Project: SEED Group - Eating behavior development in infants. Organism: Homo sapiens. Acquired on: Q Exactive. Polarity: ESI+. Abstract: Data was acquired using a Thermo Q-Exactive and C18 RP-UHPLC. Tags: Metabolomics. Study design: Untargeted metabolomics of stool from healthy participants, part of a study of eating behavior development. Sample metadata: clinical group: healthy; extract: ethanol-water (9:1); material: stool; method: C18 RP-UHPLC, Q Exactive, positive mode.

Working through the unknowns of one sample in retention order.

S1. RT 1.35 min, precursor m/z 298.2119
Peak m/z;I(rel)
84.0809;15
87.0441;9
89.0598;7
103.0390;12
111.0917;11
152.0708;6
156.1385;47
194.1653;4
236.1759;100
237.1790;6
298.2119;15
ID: By mass alone: 156.1385 C9H18NO+, 103.0390 C4H7O3+, 84.0809 C5H10N+. Formula candidates: C15H28N3O3+ (88% of fragment height). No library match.

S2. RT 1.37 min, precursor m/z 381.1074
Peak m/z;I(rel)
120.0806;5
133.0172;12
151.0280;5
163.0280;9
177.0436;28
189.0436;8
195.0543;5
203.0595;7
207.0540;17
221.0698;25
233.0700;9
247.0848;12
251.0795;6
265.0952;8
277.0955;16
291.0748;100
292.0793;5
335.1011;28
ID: Mass differences fit CH2O2 to 335.1011. Formula candidates: C12H21N4O8S+ (92% of fragment height). If right, neutral C12H20N4O8S, [M+H]+. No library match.

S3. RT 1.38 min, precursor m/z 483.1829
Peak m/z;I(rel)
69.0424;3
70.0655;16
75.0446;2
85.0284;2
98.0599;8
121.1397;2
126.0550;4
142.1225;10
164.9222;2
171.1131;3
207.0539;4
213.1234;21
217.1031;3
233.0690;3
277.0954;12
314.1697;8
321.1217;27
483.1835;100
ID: By mass alone: 126.0550 C6H8NO2+, 98.0599 C5H8NO+, 70.0655 C4H8N+. Formula: undetermined. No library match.

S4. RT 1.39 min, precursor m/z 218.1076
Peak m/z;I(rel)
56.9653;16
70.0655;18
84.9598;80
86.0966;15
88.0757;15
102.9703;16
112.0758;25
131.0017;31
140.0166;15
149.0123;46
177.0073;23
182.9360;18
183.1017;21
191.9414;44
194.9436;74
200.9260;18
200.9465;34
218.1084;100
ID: By mass alone: 70.0655 C4H8N+. Formula: undetermined. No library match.

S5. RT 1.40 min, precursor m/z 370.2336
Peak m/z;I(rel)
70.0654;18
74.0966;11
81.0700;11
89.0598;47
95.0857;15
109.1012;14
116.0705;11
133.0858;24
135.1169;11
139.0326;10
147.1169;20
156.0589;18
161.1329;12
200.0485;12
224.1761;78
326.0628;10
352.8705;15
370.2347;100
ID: Mass differences fit C6H10O4 to 224.1761. Tentative composition C18H32N3O5+. This ion alone may not settle the call. Confidence 0.80.

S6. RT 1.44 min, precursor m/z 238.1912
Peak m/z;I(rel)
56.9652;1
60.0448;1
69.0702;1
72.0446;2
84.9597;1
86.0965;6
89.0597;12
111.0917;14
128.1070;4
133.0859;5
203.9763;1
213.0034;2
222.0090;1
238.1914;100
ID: Tentative composition C13H24N3O+. This ion alone may not settle the call. Confidence 0.76.

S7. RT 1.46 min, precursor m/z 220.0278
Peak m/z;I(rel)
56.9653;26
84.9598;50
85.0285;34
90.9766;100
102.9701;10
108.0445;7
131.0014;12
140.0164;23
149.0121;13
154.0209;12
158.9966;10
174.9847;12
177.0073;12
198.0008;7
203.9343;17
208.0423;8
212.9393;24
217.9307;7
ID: By mass alone: 108.0445 C6H6NO+, 85.0285 C4H5O2+. Formula: undetermined. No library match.

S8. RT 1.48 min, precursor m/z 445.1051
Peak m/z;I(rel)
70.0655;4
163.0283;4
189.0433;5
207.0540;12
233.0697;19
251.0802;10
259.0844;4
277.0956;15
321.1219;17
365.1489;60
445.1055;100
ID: Mass differences fit SO3 to 365.1489. By mass alone: 70.0655 C4H8N+. Formula: undetermined. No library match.

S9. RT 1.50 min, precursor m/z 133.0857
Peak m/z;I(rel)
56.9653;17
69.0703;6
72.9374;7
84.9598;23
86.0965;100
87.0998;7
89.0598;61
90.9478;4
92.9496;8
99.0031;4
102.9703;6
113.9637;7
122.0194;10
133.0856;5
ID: By mass alone: 89.0598 C4H9O2+, 69.0703 C5H9+. Formula: undetermined. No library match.

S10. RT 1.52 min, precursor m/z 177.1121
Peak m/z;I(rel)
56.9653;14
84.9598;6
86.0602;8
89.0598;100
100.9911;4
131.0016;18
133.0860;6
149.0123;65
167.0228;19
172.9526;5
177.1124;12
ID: The ion is C8H17O4+.

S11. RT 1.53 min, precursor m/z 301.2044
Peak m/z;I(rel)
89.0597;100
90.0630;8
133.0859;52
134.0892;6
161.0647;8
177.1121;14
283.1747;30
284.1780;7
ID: [M+NH4]+ of C12H26O7, probably Hexaethylene glycol, OCCOCCOCCOCCOCCOCCO. What was isolated is the M+1 isotope of that ion. Confidence 0.74.

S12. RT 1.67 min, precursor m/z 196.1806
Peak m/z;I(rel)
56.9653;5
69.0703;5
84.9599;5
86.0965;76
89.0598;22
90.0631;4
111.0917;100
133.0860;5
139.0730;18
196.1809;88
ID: Tentative composition C11H22N3+. Confidence 0.51.
Structure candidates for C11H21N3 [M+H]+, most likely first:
di(piperidin-1-yl)methanimine, N=C(N1CCCCC1)N1CCCCC1: 0.23
other: 0.77

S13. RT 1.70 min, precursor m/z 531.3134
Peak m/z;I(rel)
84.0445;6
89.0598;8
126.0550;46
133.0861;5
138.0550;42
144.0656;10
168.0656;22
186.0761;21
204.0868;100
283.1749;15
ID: By mass alone: 168.0656 C8H10NO3+, 138.0550 C7H8NO2+, 126.0550 C6H8NO2+. Formula: undetermined. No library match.

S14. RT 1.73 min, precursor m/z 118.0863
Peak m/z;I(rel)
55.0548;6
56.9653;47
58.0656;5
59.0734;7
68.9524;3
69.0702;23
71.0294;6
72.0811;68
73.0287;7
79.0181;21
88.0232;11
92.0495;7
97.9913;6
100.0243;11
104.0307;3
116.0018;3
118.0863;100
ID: Mass differences fit C2H7N to 73.0287, CH2O2 to 72.0811. Fragment formulas: 73.0287 C3H5O2+, 72.0811 C4H10N+, 58.0656 C3H8N+, 55.0548 C4H7+. The ion is C5H12NO2+.

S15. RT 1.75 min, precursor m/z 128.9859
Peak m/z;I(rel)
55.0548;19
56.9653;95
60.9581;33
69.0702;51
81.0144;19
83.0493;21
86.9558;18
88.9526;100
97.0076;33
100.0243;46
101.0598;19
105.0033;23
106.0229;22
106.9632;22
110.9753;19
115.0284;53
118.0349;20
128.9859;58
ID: Mass differences fit H2O to 110.9753. Formula: undetermined. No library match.

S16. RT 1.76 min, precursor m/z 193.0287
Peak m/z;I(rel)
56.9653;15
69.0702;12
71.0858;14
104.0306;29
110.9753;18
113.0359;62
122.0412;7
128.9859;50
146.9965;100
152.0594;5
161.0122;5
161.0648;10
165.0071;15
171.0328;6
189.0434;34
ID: Probably not a sample metabolite as such: calcium adduct ion, CaC7H9N2O2+. Confidence 0.55.

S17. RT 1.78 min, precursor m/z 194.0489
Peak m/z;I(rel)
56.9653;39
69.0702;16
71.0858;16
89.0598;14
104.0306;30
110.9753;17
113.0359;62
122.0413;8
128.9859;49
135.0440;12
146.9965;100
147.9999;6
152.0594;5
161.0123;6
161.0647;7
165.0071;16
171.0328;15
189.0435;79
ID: Probably not a sample metabolite as such: calcium adduct ion, CaC8H12NO2+. Confidence 0.60.

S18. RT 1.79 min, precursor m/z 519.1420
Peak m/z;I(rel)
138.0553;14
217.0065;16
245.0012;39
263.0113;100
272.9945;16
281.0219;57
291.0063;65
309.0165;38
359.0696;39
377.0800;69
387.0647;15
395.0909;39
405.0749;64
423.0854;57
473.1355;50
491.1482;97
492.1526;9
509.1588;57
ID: Mass differences fit CO to 491.1482, CH2O2 to 473.1355. By mass alone: 138.0553 C7H8NO2+. Formula: undetermined. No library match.

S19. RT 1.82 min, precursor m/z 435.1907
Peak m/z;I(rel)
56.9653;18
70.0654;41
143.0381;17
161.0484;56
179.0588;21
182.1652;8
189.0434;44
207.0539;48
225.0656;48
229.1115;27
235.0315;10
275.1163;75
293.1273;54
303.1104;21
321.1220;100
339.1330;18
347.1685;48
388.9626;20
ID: By mass alone: 70.0654 C4H8N+. Formula candidates: C17H31N4O7S+ (92% of fragment height). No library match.

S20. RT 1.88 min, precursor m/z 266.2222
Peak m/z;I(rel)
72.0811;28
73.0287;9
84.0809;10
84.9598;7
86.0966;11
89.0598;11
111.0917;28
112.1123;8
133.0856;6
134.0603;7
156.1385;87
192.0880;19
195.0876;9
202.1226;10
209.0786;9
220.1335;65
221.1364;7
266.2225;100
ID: Tentative composition C15H28N3O+. May be an in-source fragment. Confidence 0.65.

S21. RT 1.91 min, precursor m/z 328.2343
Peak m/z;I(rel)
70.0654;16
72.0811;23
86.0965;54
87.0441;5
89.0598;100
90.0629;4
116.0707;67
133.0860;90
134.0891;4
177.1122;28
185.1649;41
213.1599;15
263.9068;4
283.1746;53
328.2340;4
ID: Peaks explained: 283.1746 C12H27O7+, 177.1122 C8H17O4+, 89.0598 C4H9O2+, 87.0441 C4H7O2+. Tentative composition C14H34NO7+. Confidence 0.70.

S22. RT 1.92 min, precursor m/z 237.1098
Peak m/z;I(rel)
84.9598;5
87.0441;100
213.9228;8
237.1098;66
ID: By mass alone: 87.0441 C4H7O2+. Formula: undetermined. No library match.

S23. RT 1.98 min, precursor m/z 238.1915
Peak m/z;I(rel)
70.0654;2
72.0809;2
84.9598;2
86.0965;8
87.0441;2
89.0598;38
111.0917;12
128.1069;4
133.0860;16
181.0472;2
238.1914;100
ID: By mass alone: 128.1069 C7H14NO+, 111.0917 C6H11N2+, 86.0965 C5H12N+. Formula: undetermined. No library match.

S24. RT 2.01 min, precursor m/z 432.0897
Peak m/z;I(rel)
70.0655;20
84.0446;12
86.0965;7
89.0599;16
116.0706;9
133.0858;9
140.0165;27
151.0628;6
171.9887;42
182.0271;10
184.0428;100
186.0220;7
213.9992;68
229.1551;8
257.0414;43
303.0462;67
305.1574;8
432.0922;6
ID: Mass differences fit C5H7NO3 to 303.0462. By mass alone: 89.0599 C4H9O2+, 84.0446 C4H6NO+, 70.0655 C4H8N+. Formula candidates: C16H22N3O7S2+ (97% of fragment height). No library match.

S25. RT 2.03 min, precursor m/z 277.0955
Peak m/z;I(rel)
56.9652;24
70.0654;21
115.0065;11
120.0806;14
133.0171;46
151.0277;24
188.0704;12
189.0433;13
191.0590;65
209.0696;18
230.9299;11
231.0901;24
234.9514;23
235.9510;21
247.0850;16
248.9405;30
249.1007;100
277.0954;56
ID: Probably not a sample metabolite as such: calcium adduct ion, CaC10H21O6+. Confidence 0.94.
